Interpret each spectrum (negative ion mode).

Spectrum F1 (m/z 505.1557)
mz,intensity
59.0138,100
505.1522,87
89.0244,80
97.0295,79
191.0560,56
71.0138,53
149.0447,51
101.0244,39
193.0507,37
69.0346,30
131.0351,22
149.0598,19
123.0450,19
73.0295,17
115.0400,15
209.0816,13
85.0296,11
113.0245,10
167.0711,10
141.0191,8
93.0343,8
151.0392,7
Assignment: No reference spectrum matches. No confident formula. Small ions: 131.0351 C5H7O4-, 123.0450 C7H7O2-, 115.0400 C5H7O3-, 113.0245 C5H5O3-, 101.0244 C4H5O3-, 97.0295 C5H5O2-, 93.0343 C6H5O-, 89.0244 C3H5O3-, 85.0296 C4H5O2-, 73.0295 C3H5O2-, 71.0138 C3H3O2-, 69.0346 C4H5O-, 59.0138 C2H3O2-. Often a marker: 89.0244 (lactate); isomers are possible. CE 27.5.

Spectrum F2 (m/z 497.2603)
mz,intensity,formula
437.2387,100,
101.0244,31,C4H5O3-
71.0138,25,C3H3O2-
305.1964,24,
59.0138,21,C2H3O2-
125.0244,18,C6H5O3-
73.0295,18,C3H5O2-
85.0295,13,C4H5O2-
151.0038,10,
113.0245,10,C5H5O3-
167.0342,9,
83.0139,9,C4H3O2-
161.0455,8,C6H9O5-
61.9882,8,
89.0244,8,C3H5O3-
152.9958,8,
286.0482,7,
285.0395,6,
161.0242,6,C9H5O3-
191.0565,6,C7H11O6-
438.2440,5,
371.1491,5,
Assignment: C22H41O12-; most likely C20H38O10 as [M+CH3COO]-. No structure assigned. CE 27.5.

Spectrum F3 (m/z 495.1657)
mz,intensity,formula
495.1658,100,C27H27O9- (precursor)
151.0036,19,
451.1395,13,C25H23O8- loss of C2H4O
309.0403,11,C17H9O6- loss of C10H18O3
433.1280,11,
125.0244,10,C6H5O3-
284.0327,10,C15H8O6-•
172.0529,6,C11H8O2-•
107.0138,6,
322.0478,5,
369.1335,5,
325.1445,4,C20H21O4- loss of C7H6O5
65.0032,4,C4HO-
323.0559,3,C18H11O6- loss of C9H16O3
351.1239,3,C21H19O5- loss of C6H8O4
477.1542,3,
240.0432,2,C14H8O4-•
200.0474,2,C12H8O3-•
161.0240,2,C9H5O3-
224.0482,2,C14H8O3-•
57.0344,2,C3H5O-
83.0140,2,C4H3O2-
Assignment: Ion formula probably C27H27O9-. CE 27.5.

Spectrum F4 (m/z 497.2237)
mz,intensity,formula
497.2244,100,C21H37O13- (precursor)
73.0294,42,C3H5O2-
71.0138,22,C3H3O2-
59.0138,21,C2H3O2-
101.0244,19,C4H5O3-
89.0244,14,C3H5O3-
291.1455,8,C13H23O7-
113.0244,7,C5H5O3-
437.2022,7,
423.1881,6,C18H31O11- loss of C3H6O2
85.0296,5,C4H5O2-
99.0088,5,C4H3O3-
161.0452,5,C6H9O5-
317.1154,4,
149.0452,4,C5H9O5-
131.0349,4,C5H7O4-
161.0240,3,C9H5O3-
273.1248,3,
479.1681,3,
83.0138,3,C4H3O2-
305.1606,3,C14H25O7- loss of C7H12O6
125.0243,3,C6H5O3-
Assignment: C21H37O13-; most likely C19H34O11 as [M+CH3COO]-. No structure assigned. CE 27.5.

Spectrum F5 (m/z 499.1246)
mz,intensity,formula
173.0455,100,C7H9O5-
301.0717,75,C16H13O6- loss of C9H10O5
337.0929,44,C16H17O8- loss of C9H6O3
93.0345,22,C6H5O-
353.0876,21,C16H17O9- loss of C9H6O2
191.0562,15,C7H11O6-
179.0350,14,C9H7O4-
135.0454,14,C8H7O2-
163.0402,13,C9H7O3-
119.0502,9,C8H7O-
164.0116,6,
111.0451,5,C6H7O2-
155.0353,5,C7H7O4-
137.0249,5,C7H5O3-
286.0482,4,
71.0138,4,
302.0753,3,
242.0584,3,
161.0246,3,
67.0187,3,
151.0039,2,
201.0191,2,
Assignment: [M-H]- of C25H24O11; a weak lead is O=C(C=Cc1ccc(O)c(O)c1)OC1CC(O)(C(=O)O)CC(O)C1OC(=O)C=Cc1ccc(O)cc1 or something close to it. CE 27.5.
Chance of each structure for C25H24O11 [M-H]-: 0.19 O=C(C=Cc1ccc(O)c(O)c1)OC1CC(O)(C(=O)O)CC(O)C1OC(=O)C=Cc1ccc(O)cc1 | 0.05 O=C(C=Cc1cccc(O)c1)OC1CC(O)(C(=O)O)CC(O)C1OC(=O)C=Cc1ccc(O)c(O)c1 | 0.03 O=C(C=Cc1ccc(O)cc1)OC1CC(O)(C(=O)O)CC(O)C1OC(=O)C=Cc1ccc(O)c(O)c1 (in silico) | 0.73 not listed

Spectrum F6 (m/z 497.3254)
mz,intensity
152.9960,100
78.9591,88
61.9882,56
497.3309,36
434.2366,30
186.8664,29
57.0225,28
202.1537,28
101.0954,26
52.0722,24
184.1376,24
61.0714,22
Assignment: Ion formula probably C24H50O8P-. CE 27.5.

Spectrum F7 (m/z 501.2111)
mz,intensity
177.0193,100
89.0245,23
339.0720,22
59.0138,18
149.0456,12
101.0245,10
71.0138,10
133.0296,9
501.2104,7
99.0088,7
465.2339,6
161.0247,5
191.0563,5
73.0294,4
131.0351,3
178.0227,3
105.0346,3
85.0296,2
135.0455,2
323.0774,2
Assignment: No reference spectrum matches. No confident formula. Small ions: 149.0456 C5H9O5-, 101.0245 C4H5O3-, 99.0088 C4H3O3-, 89.0245 C3H5O3-, 71.0138 C3H3O2-, 59.0138 C2H3O2-. Often a marker: 89.0245 (lactate); isomers are possible. CE 27.5.

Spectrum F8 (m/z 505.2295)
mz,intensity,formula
445.2072,100,
71.0138,73,C3H3O2-
59.0138,62,C2H3O2-
101.0244,46,C4H5O3-
89.0244,43,C3H5O3-
299.0559,33,
191.0562,31,C7H11O6-
85.0295,28,C4H5O2-
73.0294,24,C3H5O2-
113.0244,24,C5H5O3-
284.0325,23,
149.0455,19,C5H9O5-
99.0087,16,C4H3O3-
161.0453,15,C6H9O5-
285.0393,12,
61.9883,12,
161.0246,10,C9H5O3-
83.0138,9,C4H3O2-
373.2219,9,
345.1704,9,C20H25O5- loss of C3H12O7
125.0245,8,C6H5O3-
131.0348,8,C5H7O4-
Assignment: The ion is C23H37O12-. CE 27.5.

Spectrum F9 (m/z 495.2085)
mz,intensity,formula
495.2083,100,C21H35O13- (precursor)
459.1506,77,
135.0452,72,C8H7O2-
179.0349,56,C9H7O4-
99.0452,56,C5H7O2-
89.0244,47,C3H5O3-
59.0138,46,C2H3O2-
71.0138,42,C3H3O2-
161.0244,36,C9H5O3-
101.0245,29,C4H5O3-
61.9883,26,
395.1561,19,C16H27O11- loss of C5H8O2
73.0294,15,C3H5O2-
113.0245,14,C5H5O3-
99.0088,12,C4H3O3-
149.0451,11,C5H9O5-
85.0294,11,C4H5O2-
133.0295,10,C8H5O2-
119.0351,8,C4H7O4-
477.1960,7,
131.0352,6,C5H7O4-
161.0455,6,C6H9O5-
Assignment: Ion formula probably C21H35O13-. CE 27.5.

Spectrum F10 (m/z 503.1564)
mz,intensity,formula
161.0245,100,C9H5O3-
503.1563,54,C25H27O11- (precursor)
323.0770,43,C15H15O8- loss of C10H12O3
133.0296,37,C8H5O2-
135.0453,28,C8H7O2-
59.0138,20,C2H3O2-
71.0138,20,C3H3O2-
146.0374,18,C9H6O2-•
179.0351,17,C9H7O4-
89.0244,16,C3H5O3-
101.0244,14,C4H5O3-
164.0479,14,C9H8O3-•
179.0711,13,C10H11O3-
371.2072,8,
149.0456,8,C5H9O5-
85.0295,6,C4H5O2-
113.0245,6,C5H5O3-
161.0609,6,C10H9O2-
73.0295,5,C3H5O2-
131.0351,5,C5H7O4-
221.0453,4,C11H9O5-
177.0555,4,
Assignment: [M-H]- of C25H28O11; a weak lead is Khainaoside c, COc1cc(C=CCO)ccc1OC1OC(COC(=O)C=Cc2ccc(O)c(O)c2)C(O)C(O)C1O or something close to it. Class: Organooxygen compounds. CE 27.5.

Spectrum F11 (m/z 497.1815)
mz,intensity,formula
151.0037,100,
497.1815,69,C27H29O9- (precursor)
371.1497,68,C21H23O6- loss of C6H6O3
345.1706,52,C20H25O5- loss of C7H4O4
257.1548,28,C17H21O2-
299.1654,28,C19H23O3- loss of C8H6O6
107.0139,26,
317.1753,24,
125.0244,22,C6H5O3-
65.0032,19,C4HO-
327.1599,13,C20H23O4- loss of C7H6O5
177.0190,12,C9H5O4-
148.0533,11,C9H8O2-•
343.1550,9,C20H23O5- loss of C7H6O4
83.0138,9,C4H3O2-
134.0372,8,
286.0487,6,
160.0166,5,
174.0685,4,
325.1443,4,
273.1855,4,
372.1523,4,
Assignment: Ion formula probably C27H29O9-. CE 27.5.

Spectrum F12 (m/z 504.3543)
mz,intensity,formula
115.0765,100,C6H11O2-
444.3334,41,C24H46NO6- loss of C2H4O2
225.2221,16,C15H29O-
369.3006,16,
327.2908,15,C20H39O3- loss of C6H11NO5
61.9880,10,
78.9590,10,
351.2893,10,
85.0659,9,C5H9O-
59.0138,8,C2H3O2-
143.0711,7,C7H11O3-
85.0296,7,C4H5O2-
87.0452,6,C4H7O2-
271.2279,5,C16H31O3-
57.0344,5,C3H5O-
173.0809,5,
282.8707,5,
Assignment: Ion formula probably C26H50NO8-. CE 27.5.

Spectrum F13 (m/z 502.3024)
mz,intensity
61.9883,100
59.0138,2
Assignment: Ion formula probably C25H44NO9-. CE 27.5.

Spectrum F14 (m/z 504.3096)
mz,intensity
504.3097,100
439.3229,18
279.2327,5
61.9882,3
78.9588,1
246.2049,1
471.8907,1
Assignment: Ion formula probably C25H47NO7P-. CE 27.5.

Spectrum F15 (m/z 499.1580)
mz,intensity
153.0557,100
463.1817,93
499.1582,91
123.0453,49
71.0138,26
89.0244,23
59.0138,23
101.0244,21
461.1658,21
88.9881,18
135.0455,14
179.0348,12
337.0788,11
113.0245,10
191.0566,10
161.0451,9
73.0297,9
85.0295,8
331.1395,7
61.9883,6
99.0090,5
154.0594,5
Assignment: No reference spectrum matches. No confident formula. Neutral losses: HCl to 463.1817. Small ions: 153.0557 C8H9O3-, 123.0453 C7H7O2-, 113.0245 C5H5O3-, 101.0244 C4H5O3-, 99.0090 C4H3O3-, 89.0244 C3H5O3-, 85.0295 C4H5O2-, 73.0297 C3H5O2-, 71.0138 C3H3O2-, 59.0138 C2H3O2-. Often a marker: 89.0244 (lactate); isomers are possible. CE 27.5.

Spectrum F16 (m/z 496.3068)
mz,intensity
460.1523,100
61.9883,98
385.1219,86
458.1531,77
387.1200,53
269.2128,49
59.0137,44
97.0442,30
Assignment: Ion formula probably C30H42NO5-. Much of the strong signal is not assigned to this ion. CE 27.5.

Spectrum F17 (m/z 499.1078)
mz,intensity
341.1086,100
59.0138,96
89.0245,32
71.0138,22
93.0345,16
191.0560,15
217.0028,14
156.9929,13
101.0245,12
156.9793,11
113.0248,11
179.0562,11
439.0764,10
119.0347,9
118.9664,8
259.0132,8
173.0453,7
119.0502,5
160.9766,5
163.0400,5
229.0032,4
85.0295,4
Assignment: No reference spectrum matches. Tentative formulas, best first: C15H24N4O13P- (86% of fragment height). Small ions: 113.0248 C5H5O3-, 101.0245 C4H5O3-, 93.0345 C6H5O-, 89.0245 C3H5O3-, 71.0138 C3H3O2-, 59.0138 C2H3O2-. Often a marker: 93.0345 (phenolate), 89.0245 (lactate); isomers are possible. CE 27.5.

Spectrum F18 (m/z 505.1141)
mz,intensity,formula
121.0296,100,C7H5O2-
505.1152,10,C27H21O10- (precursor)
417.0987,7,C24H17O7- loss of C3H4O3
181.0655,4,
225.0560,3,
197.0608,2,
313.0722,2,
Assignment: Ion formula probably C27H21O10-. CE 27.5.

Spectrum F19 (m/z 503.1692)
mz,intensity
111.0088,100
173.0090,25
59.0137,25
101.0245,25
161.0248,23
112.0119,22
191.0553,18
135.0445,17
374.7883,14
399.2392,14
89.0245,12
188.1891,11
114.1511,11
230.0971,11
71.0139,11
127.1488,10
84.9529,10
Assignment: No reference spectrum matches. No confident formula. Small ions: 111.0088 C5H3O3-, 101.0245 C4H5O3-, 89.0245 C3H5O3-, 71.0139 C3H3O2-, 59.0137 C2H3O2-. CE 27.5.

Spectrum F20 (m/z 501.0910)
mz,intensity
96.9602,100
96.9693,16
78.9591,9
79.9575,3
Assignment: Likely inorganic or metal-containing ion. CE 27.5.

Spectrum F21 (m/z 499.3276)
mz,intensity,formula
59.0138,100,C2H3O2-
365.2694,10,C22H37O4- loss of C5H10O4
Assignment: Ion formula probably C27H47O8-. CE 27.5.

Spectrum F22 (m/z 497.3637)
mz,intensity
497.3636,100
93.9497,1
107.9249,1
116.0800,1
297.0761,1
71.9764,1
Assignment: Ion formula probably C32H49O4-. CE 27.5.
